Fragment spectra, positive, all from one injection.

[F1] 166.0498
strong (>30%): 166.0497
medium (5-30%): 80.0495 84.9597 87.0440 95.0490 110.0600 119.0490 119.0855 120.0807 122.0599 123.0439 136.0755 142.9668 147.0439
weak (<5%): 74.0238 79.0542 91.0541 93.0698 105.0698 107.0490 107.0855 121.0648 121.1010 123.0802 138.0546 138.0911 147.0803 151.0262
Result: Tentative composition C8H8NO3+. May be an in-source fragment. Retention 134 s.

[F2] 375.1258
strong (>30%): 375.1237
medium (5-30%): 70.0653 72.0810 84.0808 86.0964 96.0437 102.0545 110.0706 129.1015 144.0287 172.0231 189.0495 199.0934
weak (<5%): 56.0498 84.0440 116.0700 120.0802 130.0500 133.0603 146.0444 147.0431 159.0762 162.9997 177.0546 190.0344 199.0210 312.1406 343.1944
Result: Precursor loses C6H8O6 to 199.0934. By mass alone: 159.0762 C6H11N2O3+, 130.0500 C5H8NO3+, 120.0802 C8H10N+, 116.0700 C5H10NO2+, 110.0706 C5H8N3+, 102.0545 C4H8NO2+, 86.0964 C5H12N+, 84.0808 C5H10N+, 84.0440 C4H6NO+, 72.0810 C4H10N+, 70.0653 C4H8N+, 56.0498 C3H6N+. Commonly read as 120.0802 (phenylalanine immonium), 110.0706 (histidine immonium), 86.0964 (leucine or isoleucine immonium), though other structures fit. No formula scored well. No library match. Retention 139 s.

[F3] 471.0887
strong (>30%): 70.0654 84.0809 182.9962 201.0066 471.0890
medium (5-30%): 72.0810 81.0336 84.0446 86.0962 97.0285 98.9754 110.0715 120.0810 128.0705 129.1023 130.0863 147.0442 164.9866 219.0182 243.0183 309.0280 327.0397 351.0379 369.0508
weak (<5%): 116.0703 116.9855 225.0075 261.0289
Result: By mass alone: 130.0863 C6H12NO2+, 129.1023 C6H13N2O+, 128.0705 C6H10NO2+, 120.0810 C8H10N+, 116.0703 C5H10NO2+, 110.0715 C5H8N3+, 97.0285 C5H5O2+, 86.0962 C5H12N+, 84.0809 C5H10N+, 84.0446 C4H6NO+, 81.0336 C5H5O+, 72.0810 C4H10N+, 70.0654 C4H8N+. Commonly read as 120.0810 (phenylalanine immonium), 110.0715 (histidine immonium), 84.0809 (lysine or pipecolate immonium), though other structures fit. No formula scored well. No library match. Retention 138 s.

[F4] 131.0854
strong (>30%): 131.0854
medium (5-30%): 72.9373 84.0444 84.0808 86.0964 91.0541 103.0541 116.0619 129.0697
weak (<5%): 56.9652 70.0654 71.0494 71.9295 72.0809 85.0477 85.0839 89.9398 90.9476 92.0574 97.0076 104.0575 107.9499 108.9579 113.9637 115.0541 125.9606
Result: Precursor loses C2H4 to 103.0541. By mass alone: 129.0697 C10H9+, 115.0541 C9H7+, 103.0541 C8H7+, 91.0541 C7H7+. Commonly read as 91.0541 (benzyl or tropylium), though other structures fit. No formula scored well. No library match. Retention 131 s.

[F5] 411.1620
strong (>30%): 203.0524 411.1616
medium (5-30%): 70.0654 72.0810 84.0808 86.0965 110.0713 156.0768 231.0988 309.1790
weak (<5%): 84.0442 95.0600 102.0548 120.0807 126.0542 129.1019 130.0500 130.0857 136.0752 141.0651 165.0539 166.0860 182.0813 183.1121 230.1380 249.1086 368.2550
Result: Precursor loses C6H12O6 to 231.0988. By mass alone: 156.0768 C6H10N3O2+, 136.0752 C8H10NO+, 129.1019 C6H13N2O+, 120.0807 C8H10N+, 110.0713 C5H8N3+, 95.0600 C5H7N2+, 86.0965 C5H12N+, 84.0808 C5H10N+, 84.0442 C4H6NO+, 72.0810 C4H10N+, 70.0654 C4H8N+. Commonly read as 84.0808 (lysine or pipecolate immonium), 70.0654 (proline immonium), though other structures fit. Candidate ion formulas, none certain: C16H23N6O7+ (score 0.18, explains 96%). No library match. Retention 132 s.

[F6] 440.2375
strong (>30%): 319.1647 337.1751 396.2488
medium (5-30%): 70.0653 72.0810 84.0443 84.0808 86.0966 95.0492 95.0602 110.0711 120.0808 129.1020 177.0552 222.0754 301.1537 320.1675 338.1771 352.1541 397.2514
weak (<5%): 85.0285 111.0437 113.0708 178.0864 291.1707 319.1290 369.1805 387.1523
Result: Precursor loses CO2 to 396.2488. By mass alone: 129.1020 C6H13N2O+, 120.0808 C8H10N+, 110.0711 C5H8N3+, 95.0602 C5H7N2+, 95.0492 C6H7O+, 86.0966 C5H12N+, 84.0808 C5H10N+, 84.0443 C4H6NO+, 72.0810 C4H10N+, 70.0653 C4H8N+. Commonly read as 84.0808 (lysine or pipecolate immonium), 70.0653 (proline immonium), though other structures fit. No formula scored well. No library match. Retention 134 s.

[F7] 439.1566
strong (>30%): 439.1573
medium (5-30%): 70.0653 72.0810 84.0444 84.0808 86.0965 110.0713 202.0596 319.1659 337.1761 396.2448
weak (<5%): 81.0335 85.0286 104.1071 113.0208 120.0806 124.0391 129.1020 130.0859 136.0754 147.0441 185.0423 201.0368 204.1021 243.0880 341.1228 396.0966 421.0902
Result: By mass alone: 136.0754 C8H10NO+, 130.0859 C6H12NO2+, 129.1020 C6H13N2O+, 124.0391 C6H6NO2+, 120.0806 C8H10N+, 110.0713 C5H8N3+, 104.1071 C5H14NO+, 86.0965 C5H12N+, 85.0286 C4H5O2+, 84.0808 C5H10N+, 84.0444 C4H6NO+, 81.0335 C5H5O+, 72.0810 C4H10N+, 70.0653 C4H8N+. Commonly read as 120.0806 (phenylalanine immonium), 110.0713 (histidine immonium), 86.0965 (leucine or isoleucine immonium), though other structures fit. Candidate ion formulas, none certain: C17H23N6O8+ (score 0.09, explains 83%). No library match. Retention 134 s.

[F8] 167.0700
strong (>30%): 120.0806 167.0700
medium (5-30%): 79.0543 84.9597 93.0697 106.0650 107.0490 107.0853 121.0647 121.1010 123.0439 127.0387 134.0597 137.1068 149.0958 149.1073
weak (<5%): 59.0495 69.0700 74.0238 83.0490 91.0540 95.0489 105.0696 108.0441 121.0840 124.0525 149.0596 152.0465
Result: Precursor loses CH2O2 to 121.0647, C2H4O2 to 107.0490, C2H2O3 to 93.0697. By mass alone: 127.0387 C6H7O3+, 123.0439 C7H7O2+, 121.0647 C8H9O+, 108.0441 C6H6NO+, 107.0853 C8H11+, 107.0490 C7H7O+, 106.0650 C7H8N+, 105.0696 C8H9+, 95.0489 C6H7O+, 93.0697 C7H9+, 91.0540 C7H7+, 83.0490 C5H7O+, 79.0543 C6H7+, 69.0700 C5H9+, 59.0495 C3H7O+. No formula scored well. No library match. Retention 138 s.

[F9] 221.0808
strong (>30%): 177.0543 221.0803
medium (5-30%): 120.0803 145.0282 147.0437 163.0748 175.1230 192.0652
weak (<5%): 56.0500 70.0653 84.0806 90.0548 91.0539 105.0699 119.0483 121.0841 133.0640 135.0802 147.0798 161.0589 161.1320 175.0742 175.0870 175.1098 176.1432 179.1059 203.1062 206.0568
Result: Precursor loses C2H4O2 to 161.0589. By mass alone: 105.0699 C8H9+, 91.0539 C7H7+, 90.0548 C3H8NO2+, 84.0806 C5H10N+, 70.0653 C4H8N+. No formula scored well. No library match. Retention 138 s.

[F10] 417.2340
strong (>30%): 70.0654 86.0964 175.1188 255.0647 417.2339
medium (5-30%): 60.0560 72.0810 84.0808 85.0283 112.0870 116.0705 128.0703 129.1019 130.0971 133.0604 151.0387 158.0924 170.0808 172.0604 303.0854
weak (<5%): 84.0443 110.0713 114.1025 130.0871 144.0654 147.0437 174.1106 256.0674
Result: By mass alone: 172.0604 C7H10NO4+, 170.0808 C8H12NO3+, 158.0924 C6H12N3O2+, 130.0971 C5H12N3O+, 129.1019 C6H13N2O+, 128.0703 C6H10NO2+, 116.0705 C5H10NO2+, 112.0870 C5H10N3+, 86.0964 C5H12N+, 85.0283 C4H5O2+, 84.0808 C5H10N+, 72.0810 C4H10N+, 70.0654 C4H8N+. Commonly read as 86.0964 (leucine or isoleucine immonium), 84.0808 (lysine or pipecolate immonium), 70.0654 (proline immonium), though other structures fit. No formula scored well. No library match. Retention 129 s.

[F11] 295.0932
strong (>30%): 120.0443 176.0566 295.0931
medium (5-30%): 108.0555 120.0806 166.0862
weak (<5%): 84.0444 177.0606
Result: The ion is C14H11N6O2+. Likely class: Pteridines and derivatives. Retention 130 s.
Assigned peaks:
- m/z 108.0555 C5H6N3+ (C9H5N3O2 lost)
- m/z 120.0443 C7H6NO+ (C7H5N5O lost)
- m/z 176.0566 C7H6N5O+ (C7H5NO lost)
- m/z 295.0931 C14H11N6O2+ (precursor)
Candidates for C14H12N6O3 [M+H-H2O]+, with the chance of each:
- Pteroic acid, Nc1nc(O)c2nc(CNc3ccc(C(=O)O)cc3)cnc2n1, p=0.30
- other, p=0.70

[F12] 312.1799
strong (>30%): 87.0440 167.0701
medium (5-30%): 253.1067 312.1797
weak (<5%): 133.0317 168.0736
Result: C16H26NO5+; most likely C16H26NO5 as [M]+. No structure assigned. Retention 135 s.
Assigned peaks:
- m/z 87.0440 C4H7O2+
- m/z 167.0701 C9H11O3+ (C7H15NO2 lost)
- m/z 253.1067 C13H17O5+ (C3H9N lost)
- m/z 312.1797 C16H26NO5+ (precursor)

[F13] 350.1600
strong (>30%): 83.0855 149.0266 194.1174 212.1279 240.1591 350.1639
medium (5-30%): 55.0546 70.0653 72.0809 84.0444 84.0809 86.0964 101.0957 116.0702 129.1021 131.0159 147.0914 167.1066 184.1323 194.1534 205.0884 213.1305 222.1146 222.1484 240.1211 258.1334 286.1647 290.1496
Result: Tentative composition C18H24NO6+. The call may need more than this one scan. Retention 137 s.
Assigned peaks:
- m/z 55.0546 C4H7+
- m/z 70.0653 C4H8N+
- m/z 72.0809 C4H10N+
- m/z 83.0855 C6H11+
- m/z 84.0444 C4H6NO+
- m/z 84.0809 C5H10N+
- m/z 86.0964 C5H12N+
- m/z 101.0957 C6H13O+
- m/z 116.0702 C5H10NO2+
- m/z 167.1066 C10H15O2+ (C8H9NO4 lost)
- m/z 184.1323 C10H18NO2+ (C8H6O4 lost)
- m/z 194.1174 C11H16NO2+ (C7H8O4 lost)
- m/z 194.1534 C12H20NO+ (C6H4O5 lost)
- m/z 205.0884 C15H11N+•
- m/z 212.1279 C11H18NO3+ (C7H6O3 lost)
- m/z 222.1484 C13H20NO2+ (C5H4O4 lost)
- m/z 258.1334 C12H20NO5+ (C6H4O lost)

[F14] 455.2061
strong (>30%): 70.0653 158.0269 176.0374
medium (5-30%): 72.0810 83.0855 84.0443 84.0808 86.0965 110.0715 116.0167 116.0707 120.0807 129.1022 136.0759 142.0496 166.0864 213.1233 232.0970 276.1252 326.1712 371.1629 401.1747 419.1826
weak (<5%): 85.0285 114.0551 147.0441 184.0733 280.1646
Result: Precursor loses 3 H2O to 401.1747. By mass alone: 166.0864 C9H12NO2+, 142.0496 C6H8NO3+, 136.0759 C8H10NO+, 129.1022 C6H13N2O+, 120.0807 C8H10N+, 116.0707 C5H10NO2+, 110.0715 C5H8N3+, 86.0965 C5H12N+, 84.0808 C5H10N+, 84.0443 C4H6NO+, 83.0855 C6H11+, 72.0810 C4H10N+, 70.0653 C4H8N+. Commonly read as 120.0807 (phenylalanine immonium), 84.0808 (lysine or pipecolate immonium), 70.0653 (proline immonium), though other structures fit. Candidate ion formulas, none certain: C19H31N6O5S+ (score 0.31, explains 97%). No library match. Retention 134 s.

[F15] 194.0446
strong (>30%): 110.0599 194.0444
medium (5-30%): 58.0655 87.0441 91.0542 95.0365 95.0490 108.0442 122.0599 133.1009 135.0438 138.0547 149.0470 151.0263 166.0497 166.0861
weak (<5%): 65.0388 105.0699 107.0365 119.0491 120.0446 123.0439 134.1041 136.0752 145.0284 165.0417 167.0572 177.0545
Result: [M+H-H2O]+ of C9H9NO5; best candidate, uncertain: DIMBOA, COc1ccc2c(c1)OC(O)C(=O)N2O. Retention 132 s.
Assigned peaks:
- m/z 91.0542 C7H7+ (C2HNO4 lost)
- m/z 95.0490 C6H7O+ (C3HNO3 lost)
- m/z 108.0442 C6H6NO+ (C3H2O3 lost)
- m/z 110.0599 C6H8NO+ (C3O3 lost)
- m/z 122.0599 C7H8NO+ (C2O3 lost)
- m/z 123.0439 C7H7O2+ (C2HNO2 lost)
- m/z 135.0438 C8H7O2+ (CHNO2 lost)
- m/z 138.0547 C7H8NO2+ (C2O2 lost)
- m/z 149.0470 C8H7NO2+•
- m/z 151.0263 C7H5NO3+•
- m/z 166.0497 C8H8NO3+ (CO lost)
- m/z 194.0444 C9H8NO4+ (precursor)
Candidates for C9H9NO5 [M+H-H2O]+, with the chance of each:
- DIMBOA, COc1ccc2c(c1)OC(O)C(=O)N2O, p=0.59
- other, p=0.41

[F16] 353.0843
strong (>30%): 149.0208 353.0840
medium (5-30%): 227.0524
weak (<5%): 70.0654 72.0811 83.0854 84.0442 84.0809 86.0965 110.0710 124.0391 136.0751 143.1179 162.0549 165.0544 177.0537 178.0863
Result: By mass alone: 143.1179 C7H15N2O+, 86.0965 C5H12N+, 84.0809 C5H10N+, 84.0442 C4H6NO+, 72.0811 C4H10N+, 70.0654 C4H8N+. No formula scored well. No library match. Retention 133 s.

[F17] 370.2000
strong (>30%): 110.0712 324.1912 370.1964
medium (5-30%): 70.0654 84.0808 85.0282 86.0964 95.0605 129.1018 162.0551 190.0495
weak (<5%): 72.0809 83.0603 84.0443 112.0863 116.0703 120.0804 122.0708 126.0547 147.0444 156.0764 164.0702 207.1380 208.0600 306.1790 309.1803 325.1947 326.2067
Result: By mass alone: 129.1018 C6H13N2O+, 120.0804 C8H10N+, 110.0712 C5H8N3+, 95.0605 C5H7N2+, 86.0964 C5H12N+, 85.0282 C4H5O2+, 84.0808 C5H10N+, 72.0809 C4H10N+, 70.0654 C4H8N+. Commonly read as 110.0712 (histidine immonium), 86.0964 (leucine or isoleucine immonium), 84.0808 (lysine or pipecolate immonium), though other structures fit. No formula scored well. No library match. Retention 129 s.

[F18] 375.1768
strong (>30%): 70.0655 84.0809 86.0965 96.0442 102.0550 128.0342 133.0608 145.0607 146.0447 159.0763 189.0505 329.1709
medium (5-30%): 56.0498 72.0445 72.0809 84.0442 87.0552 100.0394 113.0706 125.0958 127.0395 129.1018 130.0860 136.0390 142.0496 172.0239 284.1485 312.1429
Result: Precursor loses CH2O2 to 329.1709. By mass alone: 159.0763 C6H11N2O3+, 146.0447 C5H8NO4+, 145.0607 C5H9N2O3+, 142.0496 C6H8NO3+, 130.0860 C6H12NO2+, 129.1018 C6H13N2O+, 128.0342 C5H6NO3+, 125.0958 C8H13O+, 113.0706 C5H9N2O+, 102.0550 C4H8NO2+, 100.0394 C4H6NO2+, 96.0442 C5H6NO+, 87.0552 C3H7N2O+, 86.0965 C5H12N+, 84.0809 C5H10N+, 84.0442 C4H6NO+, 72.0809 C4H10N+, 72.0445 C3H6NO+, 70.0655 C4H8N+, 56.0498 C3H6N+. Commonly read as 86.0965 (leucine or isoleucine immonium), 84.0809 (lysine or pipecolate immonium), 84.0442 (glutamate or glutamine fragment), though other structures fit. Candidate ion formulas, none certain: C16H27N2O8+ (score 0.40, explains 96%). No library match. Retention 128 s.

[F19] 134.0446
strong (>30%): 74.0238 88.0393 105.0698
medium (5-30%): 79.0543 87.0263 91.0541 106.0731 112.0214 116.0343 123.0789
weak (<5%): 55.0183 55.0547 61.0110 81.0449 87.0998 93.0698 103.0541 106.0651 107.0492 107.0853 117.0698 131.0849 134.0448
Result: [M+H]+ of C4H7NO4, probably Aspartic acid, NC(CC(=O)O)C(=O)O. Likely class: Carboxylic acids and derivatives. Retention 129 s.
Assigned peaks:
- m/z 74.0238 C2H4NO2+ (C2H4O2 lost)
- m/z 88.0393 C3H6NO2+ (CH2O2 lost)
- m/z 116.0343 C4H6NO3+ (H2O lost)
- m/z 134.0448 C4H8NO4+ (precursor)
Candidates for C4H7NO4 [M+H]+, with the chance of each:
- Aspartic acid, NC(CC(=O)O)C(=O)O, p=0.79
- 2-acetyloxy-2-aminoacetic acid, CC(=O)OC(N)C(=O)O, p=0.03
- other, p=0.18

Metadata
Source given for the study: C57BL/6N
Instrument: Q Exactive
Study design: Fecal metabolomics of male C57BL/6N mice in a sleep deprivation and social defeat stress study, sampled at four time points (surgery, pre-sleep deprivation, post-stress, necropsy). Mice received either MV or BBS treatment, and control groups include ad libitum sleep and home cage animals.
This injection: material: control food; latitude and longitude as deposited: 42.06 N, 87.67 W; extract: methanol-water (1:1); method: C18 reverse phase, positive mode, Q Exactive; time: necropsy
Dataset: ONR Primary - Stool
Accession: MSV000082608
